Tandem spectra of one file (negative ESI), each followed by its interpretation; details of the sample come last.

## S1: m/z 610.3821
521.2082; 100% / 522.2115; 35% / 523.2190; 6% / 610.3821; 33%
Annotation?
The ion is C30H52N5O8-. A better scan would help confirm this. Much of the strong signal is not assigned to this ion.

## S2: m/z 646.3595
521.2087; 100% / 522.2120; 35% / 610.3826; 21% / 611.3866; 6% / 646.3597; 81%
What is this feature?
The ion is C30H53ClN5O8-. A better scan would help confirm this. Much of the strong signal is not assigned to this ion.

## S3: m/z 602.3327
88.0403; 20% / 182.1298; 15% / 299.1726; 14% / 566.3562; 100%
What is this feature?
Ion formula probably C28H49ClN5O7-. Confidence 0.54.
Chance of each structure for C28H49N5O7 [M+Cl]-: 22% Isariin C, CCCCCCC1CC(=O)NCC(=O)NC(C(C)C)C(=O)NC(CC(C)C)C(=O)NC(C)C(=O)NC(C)C(=O)O1; 78% something else
Peaks: 566.3562 C28H48N5O7-; 299.1726 C13H23N4O4-; 182.1298 C9H16N3O-; 88.0403 C3H6NO2-
